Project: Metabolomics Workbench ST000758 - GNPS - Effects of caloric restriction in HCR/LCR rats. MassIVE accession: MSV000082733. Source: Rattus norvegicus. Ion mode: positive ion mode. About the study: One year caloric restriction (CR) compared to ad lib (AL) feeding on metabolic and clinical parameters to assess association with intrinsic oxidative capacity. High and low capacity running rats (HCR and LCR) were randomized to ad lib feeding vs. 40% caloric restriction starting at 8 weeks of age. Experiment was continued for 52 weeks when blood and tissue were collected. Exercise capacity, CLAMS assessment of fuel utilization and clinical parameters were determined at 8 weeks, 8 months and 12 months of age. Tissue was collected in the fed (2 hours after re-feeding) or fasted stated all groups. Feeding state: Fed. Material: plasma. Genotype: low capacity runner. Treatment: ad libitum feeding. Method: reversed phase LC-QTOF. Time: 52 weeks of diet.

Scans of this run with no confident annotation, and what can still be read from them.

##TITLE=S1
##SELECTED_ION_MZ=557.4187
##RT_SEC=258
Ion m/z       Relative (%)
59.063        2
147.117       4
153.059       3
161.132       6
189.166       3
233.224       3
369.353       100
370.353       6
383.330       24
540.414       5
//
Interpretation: Likely formula C35H56O5 ([M+H]+, ion C35H57O5+). Likely class: Steroids and steroid derivatives. Estimated probability 0.71.
Peaks: 161.132 C12H17+; 369.353 C27H45+; 383.330 C27H43O+
Chance of each structure for C35H56O5 [M+H]+: C=CCOC(=O)C(C)COC(=O)OC1CCC2(C)C(=CCC3C2CCC2(C)C(C(C)CCCC(C)C)CCC32)C1, p=0.07; CC(C)CCCC(C)C1CCC2C3CC=C4CC(OCCC5CC(C(=O)O)(C(=O)O)C5)CCC4(C)C3CCC12C, p=0.05; not listed, p=0.88

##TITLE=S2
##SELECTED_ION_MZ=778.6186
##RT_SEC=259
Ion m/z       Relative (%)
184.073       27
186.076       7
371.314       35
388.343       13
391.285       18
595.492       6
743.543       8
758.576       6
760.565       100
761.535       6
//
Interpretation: Ion formula probably C46H84NO8+. This ion alone may not settle the call.

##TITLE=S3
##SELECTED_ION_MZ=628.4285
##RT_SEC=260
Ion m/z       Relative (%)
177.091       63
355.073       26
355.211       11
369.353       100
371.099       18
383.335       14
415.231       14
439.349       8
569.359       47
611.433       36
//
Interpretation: Precursor loses C3H9N to 569.359.

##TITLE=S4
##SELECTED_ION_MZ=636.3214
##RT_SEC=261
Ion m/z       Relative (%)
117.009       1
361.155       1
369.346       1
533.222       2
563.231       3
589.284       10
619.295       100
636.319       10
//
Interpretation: Formula candidates: C42H42N3O3+, score 0.16. Precursor loses NH3 to 619.295.

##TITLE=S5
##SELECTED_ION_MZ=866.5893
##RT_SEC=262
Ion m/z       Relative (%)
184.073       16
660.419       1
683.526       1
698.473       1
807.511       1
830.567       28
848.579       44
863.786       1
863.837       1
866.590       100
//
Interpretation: A weak lead: PC 40:6;O2, C48H84NO10P, [M+H]+. Estimated probability 0.59.
Peaks: 184.073 C5H15NO4P+; 830.567 C48H81NO8P+ (loss of 2 H2O); 848.579 C48H83NO9P+ (loss of H2O); 866.590 C48H85NO10P+ (precursor)

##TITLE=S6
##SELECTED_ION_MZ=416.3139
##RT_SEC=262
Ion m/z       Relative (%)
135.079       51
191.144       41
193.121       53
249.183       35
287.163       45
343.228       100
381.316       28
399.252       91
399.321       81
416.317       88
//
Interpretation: Ion formula probably C26H42NO3+. This scan alone may not settle the call.

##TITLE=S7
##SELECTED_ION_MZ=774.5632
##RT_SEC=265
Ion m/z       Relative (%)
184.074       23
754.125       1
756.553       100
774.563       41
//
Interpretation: Likely the lipid PC 34:2;O (C42H80NO9P, [M+H]+). Estimated probability 0.75.
Peaks: 184.074 C5H15NO4P+; 756.553 C42H79NO8P+ (loss of H2O); 774.563 C42H81NO9P+ (precursor)

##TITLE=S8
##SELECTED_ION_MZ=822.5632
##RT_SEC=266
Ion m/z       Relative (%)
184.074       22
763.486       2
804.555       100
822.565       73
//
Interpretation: Likely the lipid PC 38:6;O (C46H80NO9P, [M+H]+). Estimated probability 0.83.
Peaks: 184.074 C5H15NO4P+; 804.555 C46H79NO8P+ (loss of H2O); 822.565 C46H81NO9P+ (precursor)

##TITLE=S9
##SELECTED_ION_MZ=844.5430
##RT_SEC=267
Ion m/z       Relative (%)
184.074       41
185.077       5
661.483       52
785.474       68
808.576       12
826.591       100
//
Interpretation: Ion formula probably C46H80NNaO9P+. Likely class: Glycerophospholipids. This scan alone may not settle the call. Estimated probability 0.78.
Peaks: 785.474 C43H71NaO9P+ (loss of C3H9N)

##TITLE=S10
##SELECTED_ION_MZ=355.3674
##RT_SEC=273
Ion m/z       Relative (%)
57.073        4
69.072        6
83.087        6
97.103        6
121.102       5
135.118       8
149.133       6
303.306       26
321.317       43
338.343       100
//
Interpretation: Ion formula probably C22H47N2O+. Estimated probability 0.81.
Peaks: 121.102 C9H13+; 135.118 C10H15+; 149.133 C11H17+; 338.343 C22H44NO+ (loss of NH3)

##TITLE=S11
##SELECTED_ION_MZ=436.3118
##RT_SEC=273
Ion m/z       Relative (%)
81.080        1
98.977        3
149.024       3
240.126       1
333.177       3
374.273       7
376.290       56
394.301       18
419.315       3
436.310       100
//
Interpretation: Precursor loses C2H2O to 394.301, C2H4O2 to 376.290.

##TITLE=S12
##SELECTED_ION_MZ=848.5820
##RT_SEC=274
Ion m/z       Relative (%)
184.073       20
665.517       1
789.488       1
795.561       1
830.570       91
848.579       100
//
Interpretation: Likely the lipid PC 40:7;O (C48H82NO9P, [M+H]+). This scan alone may not settle the call. Estimated probability 0.77.
Peaks: 184.073 C5H15NO4P+; 830.570 C48H81NO8P+ (loss of H2O); 848.579 C48H83NO9P+ (precursor)

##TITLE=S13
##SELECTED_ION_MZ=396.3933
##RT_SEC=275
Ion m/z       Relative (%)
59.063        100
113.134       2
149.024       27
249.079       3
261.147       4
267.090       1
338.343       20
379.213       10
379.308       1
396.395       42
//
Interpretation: Ion formula probably C24H50N3O+. This ion alone may not settle the call. Much of the strong signal is not assigned to this ion.

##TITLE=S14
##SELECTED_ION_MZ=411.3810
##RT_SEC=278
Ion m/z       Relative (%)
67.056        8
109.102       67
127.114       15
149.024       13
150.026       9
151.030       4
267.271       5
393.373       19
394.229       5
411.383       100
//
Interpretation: Ion formula probably C26H51O3+. This scan alone may not settle the call. Estimated probability 0.74.
Peaks: 109.102 C8H13+; 393.373 C26H49O2+ (loss of H2O); 411.383 C26H51O3+ (precursor)
Chance of each structure for C26H50O3 [M+H]+: 6-(oxiran-2-yl)hexyl octadecanoate, CCCCCCCCCCCCCCCCCC(=O)OCCCCCCC1CO1, p=0.07; 5-(6-oxotridecan-5-yloxy)tridecan-6-one, CCCCCCCC(=O)C(CCCC)OC(CCCC)C(=O)CCCCCCC, p=0.03; not listed, p=0.90

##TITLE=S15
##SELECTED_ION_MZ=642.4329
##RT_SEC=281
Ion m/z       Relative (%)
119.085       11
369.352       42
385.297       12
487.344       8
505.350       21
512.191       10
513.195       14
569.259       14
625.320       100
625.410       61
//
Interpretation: Precursor loses NH3 to 625.410. Low-mass fragments fit 119.085 C9H11+.

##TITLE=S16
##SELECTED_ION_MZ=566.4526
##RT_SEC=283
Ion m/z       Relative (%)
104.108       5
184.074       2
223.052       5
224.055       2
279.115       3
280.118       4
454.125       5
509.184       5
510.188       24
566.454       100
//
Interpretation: Ion formula probably C30H65NO6P+.

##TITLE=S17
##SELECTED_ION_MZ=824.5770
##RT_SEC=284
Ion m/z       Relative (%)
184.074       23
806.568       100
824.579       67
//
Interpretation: Ion formula probably C46H83NO9P+. This ion alone may not settle the call. Estimated probability 0.62.
Peaks: 184.074 C5H15NO4P+; 806.568 C46H81NO8P+ (loss of H2O); 824.579 C46H83NO9P+ (precursor)

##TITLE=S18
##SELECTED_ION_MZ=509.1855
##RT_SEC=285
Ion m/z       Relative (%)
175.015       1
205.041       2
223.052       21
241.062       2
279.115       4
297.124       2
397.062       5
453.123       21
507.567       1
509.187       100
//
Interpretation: Reads as metal adduct ion. Estimated probability 0.66.

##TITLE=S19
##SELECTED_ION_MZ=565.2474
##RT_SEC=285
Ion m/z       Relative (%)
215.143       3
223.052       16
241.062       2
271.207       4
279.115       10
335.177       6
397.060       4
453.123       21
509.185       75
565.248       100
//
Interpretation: Ion formula probably C29H43O7P2+. Estimated probability 0.58.
Peaks: 223.052 C11H12O3P+; 271.207 C19H27O+; 279.115 C15H20O3P+; 335.177 C19H28O3P+; 397.060 C17H19O7P2+; 453.123 C21H27O7P2+; 509.185 C25H35O7P2+ (loss of C4H8); 565.248 C29H43O7P2+ (precursor)

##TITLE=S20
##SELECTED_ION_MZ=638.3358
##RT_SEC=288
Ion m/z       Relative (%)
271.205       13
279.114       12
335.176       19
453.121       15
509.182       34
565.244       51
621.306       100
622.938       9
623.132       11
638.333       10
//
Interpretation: Ion formula probably C33H54NO7P2+. This ion alone may not settle the call.

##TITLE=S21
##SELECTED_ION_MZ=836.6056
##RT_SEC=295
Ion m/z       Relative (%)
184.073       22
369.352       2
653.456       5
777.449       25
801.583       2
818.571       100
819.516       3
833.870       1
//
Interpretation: Ion formula probably C48H85NO8P+. The selected precursor is its M+2 isotope peak. Estimated probability 0.53.

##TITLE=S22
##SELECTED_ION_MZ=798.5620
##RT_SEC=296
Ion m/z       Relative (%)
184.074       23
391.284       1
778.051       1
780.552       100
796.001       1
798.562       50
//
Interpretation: Likely formula C44H80NO9P ([M+H]+, ion C44H81NO9P+). Likely class: Glycerophospholipids. Estimated probability 0.90.
Peaks: 184.074 C5H15NO4P+; 780.552 C44H79NO8P+ (loss of H2O); 798.562 C44H81NO9P+ (precursor)

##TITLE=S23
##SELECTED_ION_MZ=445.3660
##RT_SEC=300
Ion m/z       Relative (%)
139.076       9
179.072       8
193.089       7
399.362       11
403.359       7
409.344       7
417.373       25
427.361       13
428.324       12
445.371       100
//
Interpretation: Ion formula probably C29H49O3+. Estimated probability 0.87.
Peaks: 139.076 C8H11O2+; 399.362 C28H47O+ (loss of CH2O2); 403.359 C27H47O2+ (loss of C2H2O); 417.373 C28H49O2+ (loss of CO); 445.371 C29H49O3+ (precursor)
Chance of each structure for C29H48O3 [M+H]+: CC(=O)Oc1cc(C)c2c(c1)CCC(C)(CCCC(C)CCCC(C)CCCC(C)C)O2, p=0.10; Schleicherastatin 5, CCC(CC(O)C(C)C1CCC2C3C(=O)C=C4CC(O)CCC4(C)C3CCC12C)C(C)C, p=0.03; not listed, p=0.87

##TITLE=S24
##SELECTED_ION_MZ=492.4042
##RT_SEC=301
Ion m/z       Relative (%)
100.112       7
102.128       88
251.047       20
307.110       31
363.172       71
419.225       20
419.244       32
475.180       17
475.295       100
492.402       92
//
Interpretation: Low-mass fragments fit 102.128 C6H16N+, 100.112 C6H14N+.

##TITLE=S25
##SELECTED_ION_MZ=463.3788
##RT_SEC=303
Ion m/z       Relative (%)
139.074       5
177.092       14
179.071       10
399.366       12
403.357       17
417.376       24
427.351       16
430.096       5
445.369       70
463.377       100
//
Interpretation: Likely formula C29H50O4 ([M+H]+, ion C29H51O4+). Estimated probability 0.84.
Peaks: 177.092 C11H13O2+; 179.071 C10H11O3+; 403.357 C27H47O2+ (loss of C2H4O2); 417.376 C28H49O2+ (loss of CH2O2); 445.369 C29H49O3+ (loss of H2O); 463.377 C29H51O4+ (precursor)
Chance of each structure for C29H50O4 [M+H]+: CC1=C(C)C(=O)C2(CCC(C)(O)CCCC(C)CCCC(C)CCCC(C)C)OC2(C)C1=O, p=0.12; Alpha-Tocospiro A, CC(=O)C1(O)C(C)=C(C)C(=O)C12CCC(C)(CCCC(C)CCCC(C)CCCC(C)C)O2, p=0.11; CC1=C(CCC(C)(O)CCCC(C)CCCC(C)CCCC(C)C)C(=O)C2(C)OC2(C)C1=O, p=0.11; CC(=O)C12OC(C)(CCCC(C)CCCC(C)CCCC(C)C)CCC1(O)C(=O)C(C)=C2C, p=0.05; CC1=C2CCC(C)(CCCC(C)CCCC(C)CCCC(C)C)OC23OC3(C)C(C)(O)C1=O, p=0.03; not listed, p=0.58

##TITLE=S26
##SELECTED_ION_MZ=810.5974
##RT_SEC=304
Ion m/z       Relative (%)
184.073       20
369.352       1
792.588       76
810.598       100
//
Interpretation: Ion formula probably C46H85NO8P+. Likely class: Glycerophospholipids. Estimated probability 0.66.
Peaks: 184.073 C5H15NO4P+; 792.588 C46H83NO7P+ (loss of H2O); 810.598 C46H85NO8P+ (precursor)

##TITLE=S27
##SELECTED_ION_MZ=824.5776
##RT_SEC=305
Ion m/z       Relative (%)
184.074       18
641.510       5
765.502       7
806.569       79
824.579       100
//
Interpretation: A weak lead: PC 36:2;O, C44H84NO9P, [M+Na]+. This ion alone may not settle the call. Estimated probability 0.69.
Peaks: 765.502 C41H75NaO9P+ (loss of C3H9N); 806.569 C44H82NNaO8P+ (loss of H2O); 824.579 C44H84NNaO9P+ (precursor)

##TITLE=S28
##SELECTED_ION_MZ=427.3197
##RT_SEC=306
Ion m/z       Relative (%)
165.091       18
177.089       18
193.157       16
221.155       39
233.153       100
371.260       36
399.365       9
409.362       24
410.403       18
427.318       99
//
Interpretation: Ion formula probably C28H43O3+. The call may need more than this one scan. Estimated probability 0.51.
Peaks: 165.091 C10H13O2+; 233.153 C15H21O2+; 371.260 C24H35O3+ (loss of C4H8); 427.318 C28H43O3+ (precursor)

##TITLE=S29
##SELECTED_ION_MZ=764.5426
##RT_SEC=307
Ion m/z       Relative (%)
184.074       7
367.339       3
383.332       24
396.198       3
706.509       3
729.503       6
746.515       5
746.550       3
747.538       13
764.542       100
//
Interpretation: A weak lead: PS 34:0, C40H78NO10P, [M+H]+. Estimated probability 0.58.
Peaks: 184.074 C5H15NO4P+; 383.332 C27H43O+; 729.503 C40H74O9P+ (loss of H2O + NH3); 764.542 C40H79NO10P+ (precursor)

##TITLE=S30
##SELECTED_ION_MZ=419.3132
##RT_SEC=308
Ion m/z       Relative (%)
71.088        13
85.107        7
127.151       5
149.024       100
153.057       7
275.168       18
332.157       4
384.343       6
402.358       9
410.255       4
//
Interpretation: Formula candidates: C26H43O4+, score 0.08.

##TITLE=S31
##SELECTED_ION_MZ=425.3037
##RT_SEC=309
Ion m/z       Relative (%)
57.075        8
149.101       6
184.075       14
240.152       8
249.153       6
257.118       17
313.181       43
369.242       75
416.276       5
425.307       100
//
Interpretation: Likely formula C28H40O3 ([M+H]+, ion C28H41O3+). This scan alone may not settle the call. Estimated probability 0.79.
Peaks: 240.152 C17H20O+•; 257.118 C16H17O3+; 313.181 C20H25O3+; 369.242 C24H33O3+ (loss of C4H8); 425.307 C28H41O3+ (precursor)

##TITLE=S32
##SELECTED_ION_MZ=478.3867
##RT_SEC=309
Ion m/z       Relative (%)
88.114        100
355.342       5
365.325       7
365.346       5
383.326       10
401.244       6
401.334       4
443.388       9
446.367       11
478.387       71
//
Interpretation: Ion formula probably C29H52NO4+. This scan alone may not settle the call.

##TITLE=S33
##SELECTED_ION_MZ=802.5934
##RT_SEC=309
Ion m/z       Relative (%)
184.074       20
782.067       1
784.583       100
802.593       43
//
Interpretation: A weak lead: PC 36:2;O, C44H84NO9P, [M+H]+. Estimated probability 0.76.
Peaks: 184.074 C5H15NO4P+; 784.583 C44H83NO8P+ (loss of H2O); 802.593 C44H85NO9P+ (precursor)

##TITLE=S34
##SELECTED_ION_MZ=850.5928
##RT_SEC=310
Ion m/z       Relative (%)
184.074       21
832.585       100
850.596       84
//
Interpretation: A weak lead: PC 40:6;O, C48H84NO9P, [M+H]+. Estimated probability 0.60.
Peaks: 184.074 C5H15NO4P+; 832.585 C48H83NO8P+ (loss of H2O); 850.596 C48H85NO9P+ (precursor)
